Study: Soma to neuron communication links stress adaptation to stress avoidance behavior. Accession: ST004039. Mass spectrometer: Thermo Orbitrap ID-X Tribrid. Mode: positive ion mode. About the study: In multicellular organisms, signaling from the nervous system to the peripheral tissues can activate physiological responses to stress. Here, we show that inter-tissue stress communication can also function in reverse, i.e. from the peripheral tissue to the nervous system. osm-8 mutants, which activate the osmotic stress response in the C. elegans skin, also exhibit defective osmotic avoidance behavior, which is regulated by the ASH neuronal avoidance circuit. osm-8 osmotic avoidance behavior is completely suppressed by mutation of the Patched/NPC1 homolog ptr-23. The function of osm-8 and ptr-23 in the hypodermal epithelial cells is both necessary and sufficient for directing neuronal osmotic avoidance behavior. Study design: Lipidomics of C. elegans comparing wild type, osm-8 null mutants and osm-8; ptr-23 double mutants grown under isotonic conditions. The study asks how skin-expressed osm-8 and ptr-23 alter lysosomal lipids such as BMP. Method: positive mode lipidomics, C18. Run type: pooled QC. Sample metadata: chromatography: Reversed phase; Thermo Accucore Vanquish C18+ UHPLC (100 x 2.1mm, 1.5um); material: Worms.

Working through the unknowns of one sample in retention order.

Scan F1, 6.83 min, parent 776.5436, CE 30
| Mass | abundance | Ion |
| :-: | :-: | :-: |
| 184.0731 | 100 | C5H15NO4P+ |
| 355.0710 | 6 |  |
-> A weak lead: PS 35:1, C41H78NO10P, [M+H]+. The spectrum may be mixed.

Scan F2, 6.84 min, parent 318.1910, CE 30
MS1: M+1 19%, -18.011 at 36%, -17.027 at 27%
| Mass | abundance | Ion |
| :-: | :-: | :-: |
| 97.0643 | 49 | C6H9O+ |
| 99.0440 | 100 | C5H7O2+ |
| 101.0597 | 41 | C5H9O2+ |
| 113.0604 | 38 | C6H9O2+ |
| 115.0747 | 48 | C6H11O2+ |
-> Best ion formula, uncertain: C15H28NO6+.

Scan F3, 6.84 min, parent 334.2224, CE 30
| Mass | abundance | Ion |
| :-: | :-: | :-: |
| 97.0649 | 100 | C6H9O+ |
| 101.0600 | 42 | C5H9O2+ |
| 109.1005 | 34 | C8H13+ |
| 111.0803 | 45 | C7H11O+ |
| 113.0599 | 59 | C6H9O2+ |
| 115.0749 | 35 | C6H11O2+ |
| 169.0855 | 33 | C9H13O3+ |
| 252.1013 | 30 |  |
| 316.1300 | 28 |  |
-> Likely formula C16H28O6 ([M+NH4]+, ion C16H32NO6+). The spectrum may be mixed.

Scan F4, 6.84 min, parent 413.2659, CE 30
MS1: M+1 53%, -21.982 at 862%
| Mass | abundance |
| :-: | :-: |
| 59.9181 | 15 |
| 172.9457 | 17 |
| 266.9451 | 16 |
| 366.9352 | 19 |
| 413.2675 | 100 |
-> The ion is C24H38NaO4+. This scan alone may not settle the call.

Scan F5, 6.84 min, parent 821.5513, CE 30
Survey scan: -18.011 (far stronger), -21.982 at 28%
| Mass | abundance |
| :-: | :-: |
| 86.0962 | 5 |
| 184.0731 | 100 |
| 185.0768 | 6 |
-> A weak lead: PC 38:7;O, C46H78NO9P, [M+H]+. The selected precursor is its M+1 isotope peak.

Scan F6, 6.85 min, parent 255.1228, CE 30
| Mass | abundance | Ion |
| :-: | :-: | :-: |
| 95.0858 | 66 | C7H11+ |
| 98.8982 | 64 |  |
| 111.0442 | 100 | C6H7O2+ |
| 219.1763 | 60 |  |
-> The ion is C13H19O5+. This scan alone may not settle the call. The spectrum may be mixed.

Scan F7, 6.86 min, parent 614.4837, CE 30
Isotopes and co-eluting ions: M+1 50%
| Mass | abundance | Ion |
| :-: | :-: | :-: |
| 89.0597 | 100 | C4H9O2+ |
| 113.8454 | 22 |  |
| 133.0864 | 77 | C6H13O3+ |
| 319.8523 | 25 |  |
-> Likely formula C31H64O10 ([M+NH4]+, ion C31H68NO10+).
Chance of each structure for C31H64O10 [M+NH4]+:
CCCCCCCCCCCCCOCCOCCOCCOCCOCCOCCOCCOCCOCCO: 26%
not listed: 74%

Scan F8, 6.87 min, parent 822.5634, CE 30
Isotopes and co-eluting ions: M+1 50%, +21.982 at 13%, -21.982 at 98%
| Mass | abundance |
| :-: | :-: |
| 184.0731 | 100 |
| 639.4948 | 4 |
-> Best ion formula, uncertain: C44H82NNaO9P+. Another ion of the same compound would help confirm this.

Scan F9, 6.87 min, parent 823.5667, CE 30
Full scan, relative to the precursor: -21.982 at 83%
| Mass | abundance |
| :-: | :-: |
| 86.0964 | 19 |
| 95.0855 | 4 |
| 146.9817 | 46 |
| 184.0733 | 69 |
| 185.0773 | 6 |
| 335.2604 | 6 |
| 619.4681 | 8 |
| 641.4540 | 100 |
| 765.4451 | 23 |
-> A weak lead: PC 38:6;O, C46H80NO9P, [M+H]+. The selected precursor is its M+1 isotope peak.

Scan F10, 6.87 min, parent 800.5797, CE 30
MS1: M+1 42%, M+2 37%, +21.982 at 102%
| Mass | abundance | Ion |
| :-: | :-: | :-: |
| 184.0732 | 100 | C5H15NO4P+ |
-> A weak lead: PC 36:3;O, C44H82NO9P, [M+H]+.

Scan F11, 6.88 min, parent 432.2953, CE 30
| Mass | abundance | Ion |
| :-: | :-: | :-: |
| 88.1120 | 100 | C5H14N+ |
| 119.0851 | 34 | C9H11+ |
| 213.9323 | 27 |  |
| 221.2712 | 27 |  |
| 334.3944 | 26 |  |
-> Best ion formula, uncertain: C22H42NO7+. This scan alone may not settle the call. The spectrum may be mixed.

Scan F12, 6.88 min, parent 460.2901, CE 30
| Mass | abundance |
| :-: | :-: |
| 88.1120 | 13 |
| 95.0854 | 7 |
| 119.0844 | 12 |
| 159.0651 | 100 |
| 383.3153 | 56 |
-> Low-mass fragments fit 159.0651 C7H11O4+, 95.0854 C7H11+, 88.1120 C5H14N+. Formula: undetermined. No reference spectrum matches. The spectrum may be mixed.

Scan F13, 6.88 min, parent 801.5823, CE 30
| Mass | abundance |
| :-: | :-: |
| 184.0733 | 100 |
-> A weak lead: PC 36:3;O, C44H82NO9P, [M+H]+. The selected precursor is its M+1 isotope peak. The spectrum may be mixed.

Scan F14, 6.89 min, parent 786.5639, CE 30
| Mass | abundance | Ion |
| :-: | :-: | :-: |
| 86.0964 | 6 | C5H12N+ |
| 146.9823 | 8 |  |
| 184.0732 | 100 | C5H15NO4P+ |
| 603.4370 | 13 | C33H64O7P+ |
-> Best ion formula, uncertain: C43H81NO9P+. The spectrum may be mixed.

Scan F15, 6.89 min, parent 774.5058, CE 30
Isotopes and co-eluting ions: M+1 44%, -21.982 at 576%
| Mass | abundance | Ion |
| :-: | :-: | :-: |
| 83.0635 | 6 |  |
| 86.0960 | 7 | C5H12N+ |
| 146.9820 | 24 | C2H5NaO4P+ |
| 184.0733 | 100 |  |
| 185.0784 | 6 |  |
| 353.6865 | 6 |  |
| 355.0706 | 16 |  |
| 378.7843 | 5 |  |
| 570.4630 | 7 |  |
| 591.4401 | 9 | C39H59O4+ |
| 592.4442 | 29 | C33H64NNaO4P+ |
| 716.4456 | 7 |  |
-> The ion is C42H74NNaO8P+. Class: Glycerophospholipids. This scan alone may not settle the call.

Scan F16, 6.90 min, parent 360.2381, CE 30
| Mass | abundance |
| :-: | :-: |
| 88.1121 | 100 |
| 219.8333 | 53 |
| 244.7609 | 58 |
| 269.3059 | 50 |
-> Best ion formula, uncertain: C18H34NO6+. Much of the strong signal is not assigned to this ion. The spectrum may be mixed.

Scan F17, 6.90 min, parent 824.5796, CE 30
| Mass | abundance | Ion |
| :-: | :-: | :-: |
| 146.9816 | 60 |  |
| 184.0732 | 24 | C5H15NO4P+ |
| 335.2581 | 4 | C21H35O3+ |
| 619.4702 | 8 | C34H68O7P+ |
| 641.4540 | 100 | C36H66O7P+ |
| 642.4554 | 15 |  |
| 765.4457 | 22 |  |
-> Likely the lipid PC 38:5;O (C46H82NO9P, [M+H]+). This scan alone may not settle the call. The spectrum may be mixed.

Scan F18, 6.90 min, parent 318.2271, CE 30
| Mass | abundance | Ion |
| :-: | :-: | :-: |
| 57.0745 | 42 |  |
| 97.0649 | 100 | C6H9O+ |
| 99.0441 | 80 | C5H7O2+ |
| 101.0592 | 49 | C5H9O2+ |
| 111.0812 | 46 | C7H11O+ |
| 113.0597 | 69 | C6H9O2+ |
| 115.0752 | 69 | C6H11O2+ |
| 316.6623 | 40 |  |
-> Best ion formula, uncertain: C16H32NO5+. The spectrum may be mixed.

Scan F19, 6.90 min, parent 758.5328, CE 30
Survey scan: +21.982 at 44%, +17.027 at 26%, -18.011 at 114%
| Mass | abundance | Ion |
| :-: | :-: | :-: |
| 84.0807 | 30 | C5H10N+ |
| 123.1174 | 36 | C9H15+ |
| 184.0729 | 49 | C5H15NO4P+ |
| 279.2308 | 36 | C18H31O2+ |
| 304.3490 | 22 |  |
| 617.5156 | 100 |  |
-> The ion is C41H77NO9P+. Class: Glycerophospholipids.
